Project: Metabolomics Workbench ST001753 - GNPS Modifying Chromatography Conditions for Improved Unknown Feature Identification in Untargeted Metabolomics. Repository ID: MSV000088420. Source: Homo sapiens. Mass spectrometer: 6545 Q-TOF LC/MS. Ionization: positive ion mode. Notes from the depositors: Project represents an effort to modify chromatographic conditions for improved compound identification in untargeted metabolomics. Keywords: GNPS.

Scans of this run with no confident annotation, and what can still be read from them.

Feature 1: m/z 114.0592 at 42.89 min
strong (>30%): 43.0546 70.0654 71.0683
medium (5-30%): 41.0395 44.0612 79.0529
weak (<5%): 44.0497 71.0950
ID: No confident match or formula.

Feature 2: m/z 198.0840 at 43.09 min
strong (>30%): 97.9450 125.0913 153.0644 [C5H10N2NaO2+ (CH3NO lost)] 180.0698
medium (5-30%): 55.0536 [C4H7+] 95.0589 [C3H8N2Na+] 124.0216 138.0471 155.0735 198.0832 [C6H13N3NaO3+ (precursor)]
ID: Best ion formula, uncertain: C6H13N3NaO3+. Likely class: Carboxylic acids and derivatives. (p = 0.66).
Structure candidates for C6H13N3O3 [M+Na]+, most likely first: Citrulline, NC(=O)NCCCC(N)C(=O)O 0.20; other 0.80

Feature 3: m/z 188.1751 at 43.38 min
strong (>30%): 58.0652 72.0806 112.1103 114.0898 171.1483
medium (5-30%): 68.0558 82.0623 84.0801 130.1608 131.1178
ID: Precursor loses NH3 to 171.1483. Low-mass fragments fit 84.0801 C5H10N+, 72.0806 C4H10N+, 58.0652 C3H8N+.

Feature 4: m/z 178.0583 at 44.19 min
strong (>30%): 91.0540 92.0579 93.0423 [C3H6N2Na+ (C3H3NO2 lost)] 119.0489 [C6H5N3+•] 132.0400
medium (5-30%): 69.0698 [C5H9+] 132.0782 134.0940
ID: Likely histidine, NC(Cc1c[nH]cn1)C(=O)O (C6H9N3O2, [M+Na]+). Likely class: Carboxylic acids and derivatives. Another ion of the same compound would help confirm this. (p = 0.87)

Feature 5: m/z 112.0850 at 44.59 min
strong (>30%): 41.0393 [C3H5+ (C2H5N3 lost)] 68.0500 [C4H6N+ (CH4N2 lost)] 83.0608 [C4H7N2+ (CH3N lost)] 84.0641 95.0606 [C5H7N2+ (NH3 lost)]
medium (5-30%): 55.9326 57.0532 82.0529 85.0484 97.0750
ID: Ion C5H10N3+, likely [M+H]+ of C5H9N3; structure open. (p = 0.73)

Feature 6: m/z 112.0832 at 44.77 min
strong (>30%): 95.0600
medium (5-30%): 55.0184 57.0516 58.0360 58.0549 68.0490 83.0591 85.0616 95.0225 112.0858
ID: Unassigned.

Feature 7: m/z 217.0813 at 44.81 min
strong (>30%): 56.0500 [C3H6N+] 84.0810 [C5H10N+] 102.0547 [C4H8NO2+]
medium (5-30%): 58.0644 [C3H8N+] 82.0649 [C5H8N+] 98.0833 129.9703 138.1276 143.0811 [C6H11N2O2+ (C2H2O3 lost)] 189.0835
ID: Ion C8H13N2O5+, likely [M+H]+ of C8H12N2O5; structure open. Likely class: Carboxylic acids and derivatives. (p = 0.89).
Structure candidates, most likely first: 2-[4-(carboxymethyl)-3-oxopiperazin-1-yl]acetic acid, O=C(O)CN1CCN(CC(=O)O)C(=O)C1 as [M+H]+ 0.21; Ethylenediaminetriacetic acid, O=C(O)CNCCN(CC(=O)O)CC(=O)O as [M+H-H2O]+ 0.10; other 0.69

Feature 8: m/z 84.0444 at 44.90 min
strong (>30%): 41.0392 [C3H5+ (HNCO lost)] 56.0499 [C3H6N+ (CO lost)]
medium (5-30%): 57.0535 84.0443 [C4H6NO+ (precursor)]
weak (<5%): 55.0182 [C3H3O+ (CH3N lost)] 55.0304
ID: Ion C4H6NO+, likely [M+H]+ of C4H5NO; structure open. (p = 0.78).
Structure candidates for C4H5NO [M+H]+, most likely first: 1H-pyrrol-2-ol, Oc1ccc[nH]1 0.04; 3-methylideneazetidin-2-one, C=C1CNC1=O 0.04; allyl isocyanate, C=CCN=C=O 0.04; other 0.88

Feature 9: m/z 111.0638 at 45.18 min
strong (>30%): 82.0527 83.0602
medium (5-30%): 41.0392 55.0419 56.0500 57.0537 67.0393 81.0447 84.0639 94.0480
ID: Unknown.

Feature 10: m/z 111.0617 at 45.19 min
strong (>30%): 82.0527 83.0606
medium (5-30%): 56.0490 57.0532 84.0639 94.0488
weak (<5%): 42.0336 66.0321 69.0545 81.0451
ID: Not annotated.

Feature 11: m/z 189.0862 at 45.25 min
strong (>30%): 56.0501 [C3H6N+] 102.0550 [C4H8NO2+ (C3H5NO2 lost)]
medium (5-30%): 41.0259 44.0475 57.0576 57.0696 [C4H9+] 58.0660 [C3H8N+] 60.0443 [C2H6NO+] 172.0852
weak (<5%): 130.0701
ID: Ion C7H13N2O4+, likely [M+H]+ of C7H12N2O4; structure open. Likely class: Carboxylic acids and derivatives. (p = 0.80).
Structure candidates for C7H12N2O4 [M+H]+, most likely first: 2-[3-(carboxymethyl)imidazolidin-1-yl]acetic acid, O=C(O)CN1CCN(CC(=O)O)C1 0.14; other 0.86

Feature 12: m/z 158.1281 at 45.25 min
strong (>30%): 70.0649 [C4H8N+ (C3H8N2O lost)] 71.0491 [C4H7O+ (C3H9N3 lost)] 71.0596 [C3H7N2+ (C4H9NO lost)]
medium (5-30%): 41.0389 [C3H5+] 46.0648 [C2H8N+] 57.0457 [C2H5N2+] 88.0859 [C3H10N3+ (C4H6O lost)] 102.0918 [C5H12NO+ (C2H4N2 lost)] 110.0690 112.0726
ID: Ion C7H16N3O+, likely [M+H]+ of C7H15N3O; structure open. (p = 0.86)

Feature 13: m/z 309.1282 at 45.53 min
strong (>30%): 97.0274 [C5H5O2+] 130.0500 [C5H8NO3+] 208.0604 [C10H10NO4+] 225.0845 256.0819 [C11H14NO6+ (2 H2O + NH3 lost)] 273.1066 [C11H17N2O6+ (2 H2O lost)]
medium (5-30%): 79.0529 [C6H7+] 81.0342 [C5H5O+] 180.0643 [C9H10NO3+] 238.0652
ID: Tentatively NC(=O)CCC(NCC(=O)C(O)C(O)C(O)CO)C(=O)O or a related isomer (C11H20N2O8, [M+H]+). (p = 0.52).
Structure candidates for C11H20N2O8 [M+H]+, most likely first: NC(=O)CCC(NCC(=O)C(O)C(O)C(O)CO)C(=O)O 0.26; NC(=O)CCC(NC(C=O)C(O)C(O)C(O)CO)C(=O)O (in silico) 0.03; other 0.71

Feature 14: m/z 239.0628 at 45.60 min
strong (>30%): 45.0345 [C2H5O+] 89.0602 [C4H9O2+]
medium (5-30%): 67.0543 [C5H7+] 81.0693 [C6H9+] 84.0796 [C5H10N+] 165.0754
weak (<5%): 97.1028
ID: Ion C8H12N2NaO5+, likely [M+Na]+ of C8H12N2O5; structure open. Another ion of the same compound would help confirm this. (p = 0.78)

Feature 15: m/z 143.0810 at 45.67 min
strong (>30%): 56.0492 [C3H6N+ (C3H5NO2 lost)]
medium (5-30%): 58.0648 [C3H8N+ (C3H3NO2 lost)] 70.0647 [C4H8N+ (C2H3NO2 lost)] 71.0625 84.0668 85.0639 [C5H9O+ (CH2N2O lost)]
weak (<5%): 97.0738 107.0650
ID: [M+H]+ of C6H10N2O2; best candidate, uncertain: 1,5,6,7,8,8a-hexahydro-[1,3]oxazolo[3,4-a]pyrazin-3-one, O=C1OCC2CNCCN12. (p = 0.61).
Structure candidates for C6H10N2O2 [M+H]+, most likely first: 1,5,6,7,8,8a-hexahydro-[1,3]oxazolo[3,4-a]pyrazin-3-one, O=C1OCC2CNCCN12 0.61; other 0.39

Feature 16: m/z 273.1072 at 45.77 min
strong (>30%): 84.0439 [C4H6NO+] 97.0269 130.0489 [C5H8NO3+]
medium (5-30%): 79.0544 [C6H7+] 81.0331 [C5H5O+] 102.0546 [C4H8NO2+] 114.0554 [C5H8NO2+] 134.0597 [C8H8NO+] 208.0588 [C10H10NO4+ (CH7NO2 lost)] 209.0917 [C10H13N2O3+ (CH2O2 + H2O lost)]
ID: Ion C11H17N2O6+, likely [M+H]+ of C11H16N2O6; structure open. (p = 0.75)

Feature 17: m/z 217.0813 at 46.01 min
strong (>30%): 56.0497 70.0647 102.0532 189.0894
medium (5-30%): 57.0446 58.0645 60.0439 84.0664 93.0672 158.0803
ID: Ion C8H13N2O5+, likely [M+H]+ of C8H12N2O5; structure open.

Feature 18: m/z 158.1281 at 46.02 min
strong (>30%): 46.0658 [C2H8N+] 70.0652 [C4H8N+ (C3H8N2O lost)] 71.0492 [C4H7O+ (C3H9N3 lost)] 71.0600 [C3H7N2+ (C4H9NO lost)]
medium (5-30%): 41.0389 [C3H5+] 43.0545 [C3H7+] 46.0273 74.0213 88.0877 [C3H10N3+ (C4H6O lost)] 158.1242
ID: Ion C7H16N3O+, likely [M+H]+ of C7H15N3O; structure open. (p = 0.83)

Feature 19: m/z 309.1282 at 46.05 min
strong (>30%): 97.0286 [C5H5O2+] 130.0497 [C5H8NO3+] 208.0599 [C10H10NO4+] 225.0857 [C10H13N2O4+ (CH8O4 lost)] 273.1085 [C11H17N2O6+ (2 H2O lost)]
medium (5-30%): 81.0340 [C5H5O+] 147.0768 [C5H11N2O3+] 237.0865 [C11H13N2O4+ (H8O4 lost)] 238.0695 [C11H12NO5+ (H9NO3 lost)] 256.0798 [C11H14NO6+ (2 H2O + NH3 lost)]
ID: Tentatively NC(=O)CCC(NCC(=O)C(O)C(O)C(O)CO)C(=O)O or a related isomer (C11H20N2O8, [M+H]+). Likely class: Carboxylic acids and derivatives. (p = 0.52).
Structure candidates for C11H20N2O8 [M+H]+, most likely first: NC(=O)CCC(NCC(=O)C(O)C(O)C(O)CO)C(=O)O 0.27; NC(=O)CCC(NC(C=O)C(O)C(O)C(O)CO)C(=O)O (in silico) 0.03; other 0.70

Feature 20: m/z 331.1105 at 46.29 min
strong (>30%): 45.0445 152.0322 [C5H7NNaO3+] 167.0341 [C8H7O4+] 287.1169 296.0728 313.1007 [C11H18N2NaO7+ (H2O lost)] 314.0776 331.1109 [C11H20N2NaO8+ (precursor)]
medium (5-30%): 151.0458 233.0843
ID: Ion C11H20N2NaO8+, likely [M+Na]+ of C11H20N2O8; structure open. A better scan would help confirm this. (p = 0.76)

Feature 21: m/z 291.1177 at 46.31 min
strong (>30%): 81.0336 [C5H5O+] 84.0442 [C4H6NO+] 97.0284 [C5H5O2+] 130.0494 [C5H8NO3+] 208.0595 [C10H10NO4+ (CH9NO3 lost)] 225.0864 [C10H13N2O4+ (CH6O3 lost)]
medium (5-30%): 69.0337 [C4H5O+] 86.0601 [C4H8NO+] 114.0533 157.0590
ID: Ion C11H19N2O7+, likely [M+H]+ of C11H18N2O7; structure open. Likely class: Carboxylic acids and derivatives. (p = 0.71).
Structure candidates, most likely first: Chrysopine, NC(=O)CCC1NCC2(OCC(O)C(O)C2O)OC1=O as [M+H]+ 0.17; NC(=O)CCC(NCC(=O)C(O)C(O)C(O)CO)C(=O)O as [M+H-H2O]+ 0.17; other 0.66

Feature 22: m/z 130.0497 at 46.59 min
strong (>30%): 41.0390 [C3H5+ (C2H3NO3 lost)] 44.0131 [CH2NO+ (C4H6O2 lost)] 57.0707 84.0435 [C4H6NO+ (CH2O2 lost)]
medium (5-30%): 57.0321 85.0283 [C4H5O2+ (CH3NO lost)] 115.0822
ID: Ion C5H8NO3+, likely [M+H]+ of C5H7NO3; structure open. (p = 0.83).
Structure candidates, most likely first: Pyroglutamic acid, O=C1CCC(C(=O)O)N1 as [M+H]+ 0.13; [(2R)-5-oxopyrrolidin-2-yl] formate, O=COC1CCC(=O)N1 as [M+H]+ 0.08; glutamic acid, NC(CCC(=O)O)C(=O)O as [M+H-H2O]+ 0.04; 2-(3-oxoaziridin-2-yl)propanoic acid, CC(C(=O)O)C1NC1=O as [M+H]+ 0.03; other 0.72

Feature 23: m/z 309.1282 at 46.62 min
strong (>30%): 97.0281 [C5H5O2+] 130.0496 [C5H8NO3+] 208.0596 [C10H10NO4+] 225.0859 [C10H13N2O4+ (CH8O4 lost)] 273.1064 [C11H17N2O6+ (2 H2O lost)]
medium (5-30%): 84.0441 [C4H6NO+] 147.0751 [C5H11N2O3+] 179.0812 [C9H11N2O2+] 209.0903 [C10H13N2O3+] 238.0671
ID: Tentatively NC(=O)CCC(NCC(=O)C(O)C(O)C(O)CO)C(=O)O or a related isomer (C11H20N2O8, [M+H]+). Likely class: Carboxylic acids and derivatives. (p = 0.52).
Structure candidates for C11H20N2O8 [M+H]+, most likely first: NC(=O)CCC(NCC(=O)C(O)C(O)C(O)CO)C(=O)O 0.27; NC(=O)CCC(NC(C=O)C(O)C(O)C(O)CO)C(=O)O (in silico) 0.03; other 0.70

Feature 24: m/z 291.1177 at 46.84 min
strong (>30%): 97.0270 130.0491 [C5H8NO3+] 208.0600 [C10H10NO4+ (CH9NO3 lost)] 243.2472
medium (5-30%): 81.0336 [C5H5O+] 84.0440 [C4H6NO+] 107.0882 147.0748 192.0638 209.0913 [C10H13N2O3+ (CH6O4 lost)]
ID: Best ion formula, uncertain: C11H19N2O7+. Likely class: Carboxylic acids and derivatives. (p = 0.59)

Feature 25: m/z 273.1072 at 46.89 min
strong (>30%): 97.0288 [C5H5O2+] 124.0851 130.0495 [C5H8NO3+] 134.0601 [C8H8NO+] 162.0522
medium (5-30%): 84.0446 [C4H6NO+] 101.0698 [C4H9N2O+] 106.0896 120.0795 [C8H10N+] 187.0839
ID: Best ion formula, uncertain: C11H17N2O6+. Likely class: Carboxylic acids and derivatives. (p = 0.57)

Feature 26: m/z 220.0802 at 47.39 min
strong (>30%): 88.0396 [C3H6NO2+] 97.0286 [C5H5O2+]
medium (5-30%): 60.0441 [C2H6NO+] 69.0346 [C4H5O+] 84.0454 [C4H6NO+] 85.0269 118.0495 [C4H8NO3+] 127.0364 154.0505 [C7H8NO3+ (CH6O3 lost)] 202.0681
ID: Best ion formula, uncertain: C8H14NO6+. (p = 0.83)

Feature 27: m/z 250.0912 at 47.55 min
strong (>30%): 60.0455 [C2H6NO+] 83.0847 [C6H11+] 88.0392 [C3H6NO2+] 112.0399 [C5H6NO2+] 121.0870 [C5H13O3+] 137.1168 143.0554 173.0809 [C8H13O4+ (CH3NO3 lost)] 177.1008 204.0833
ID: Best ion formula, uncertain: C9H16NO7+. (p = 0.82)

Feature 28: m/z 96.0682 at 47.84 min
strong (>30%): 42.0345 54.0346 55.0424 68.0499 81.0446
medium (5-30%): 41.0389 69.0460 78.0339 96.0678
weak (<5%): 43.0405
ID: Low-mass fragments fit 81.0446 C4H5N2+, 68.0499 C4H6N+, 54.0346 C3H4N+, 42.0345 C2H4N+, 41.0389 C3H5+.

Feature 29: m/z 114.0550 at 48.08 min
strong (>30%): 56.0499 [C3H6N+ (C2H2O2 lost)]
medium (5-30%): 42.0465 55.0421 58.0285 [C2H4NO+ (C3H4O lost)] 59.0129 [C2H3O2+ (C3H5N lost)] 70.0649 [C4H8N+ (CO2 lost)] 86.0601 [C4H8NO+ (CO lost)]
weak (<5%): 42.0338 [C2H4N+ (C3H4O2 lost)] 44.0499 71.0478
ID: Ion C5H8NO2+, likely [M+H]+ of C5H7NO2; structure open. (p = 0.86).
Structure candidates for C5H7NO2 [M+H]+, most likely first: N-Methylsuccinimide, CN1C(=O)CCC1=O 0.18; 2-ethylidene-1,3-oxazolidin-4-one, CC=C1NC(=O)CO1 0.03; other 0.79

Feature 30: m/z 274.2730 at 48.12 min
strong (>30%): 274.2722 [C16H36NO2+ (precursor)]
medium (5-30%): 55.0554 [C4H7+] 57.0698 [C4H9+] 86.0972 [C5H12N+] 88.0749 [C4H10NO+] 102.0897 106.0865 [C4H12NO2+] 111.0820 170.1032 256.2642 [C16H34NO+ (H2O lost)]
ID: [M+H]+ of C16H35NO2; probably Lauryldiethanolamine, CCCCCCCCCCCCN(CCO)CCO or a near isomer. (p = 0.81).
Structure candidates, most likely first: Lauryldiethanolamine, CCCCCCCCCCCCN(CCO)CCO as [M+H]+ 0.46; Palmitic acid, CCCCCCCCCCCCCCCC(=O)O as [M+NH4]+ 0.08; 2-[2-hydroxyethyl(2,4,4,6,6-pentamethylheptyl)amino]ethanol, CC(CN(CCO)CCO)CC(C)(C)CC(C)(C)C as [M+H]+ 0.03; other 0.43

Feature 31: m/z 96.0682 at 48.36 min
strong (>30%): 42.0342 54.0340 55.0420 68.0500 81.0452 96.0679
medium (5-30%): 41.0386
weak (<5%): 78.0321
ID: Low-mass fragments fit 81.0452 C4H5N2+, 68.0500 C4H6N+, 54.0340 C3H4N+, 42.0342 C2H4N+, 41.0386 C3H5+.

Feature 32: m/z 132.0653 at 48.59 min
strong (>30%): 45.0342 [C2H5O+ (C3H5NO2 lost)] 56.0499 [C3H6N+ (C2H4O3 lost)] 62.9292 74.0601 [C3H8NO+ (C2H2O2 lost)]
medium (5-30%): 42.0347 [C2H4N+ (C3H6O3 lost)] 60.0434 [C2H6NO+ (C3H4O2 lost)]
weak (<5%): 58.0657 88.0397
ID: Ion C5H10NO3+, likely [M+H]+ of C5H9NO3; structure open. (p = 0.93)

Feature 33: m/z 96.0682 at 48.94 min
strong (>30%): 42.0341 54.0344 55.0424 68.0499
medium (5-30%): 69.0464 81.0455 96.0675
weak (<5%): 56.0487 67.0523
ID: Low-mass fragments fit 81.0455 C4H5N2+, 68.0499 C4H6N+, 54.0344 C3H4N+, 42.0341 C2H4N+.

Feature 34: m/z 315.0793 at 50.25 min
strong (>30%): 315.0789 [C10H16N2NaO8+ (precursor)]
medium (5-30%): 45.0453 100.0744 [C5H10NO+] 182.0415 [C6H9NNaO4+]
weak (<5%): 138.0481 141.0897 211.0653 225.9456 283.1478 298.0588
ID: Tentatively EDTA, O=C(O)CN(CCN(CC(=O)O)CC(=O)O)CC(=O)O or a related isomer (C10H16N2O8, [M+Na]+). Likely class: Carboxylic acids and derivatives. (p = 0.60).
Structure candidates for C10H16N2O8 [M+Na]+, most likely first: EDTA, O=C(O)CN(CCN(CC(=O)O)CC(=O)O)CC(=O)O 0.47; EDDS, O=C(O)CC(NCCNC(CC(=O)O)C(=O)O)C(=O)O 0.03; other 0.50
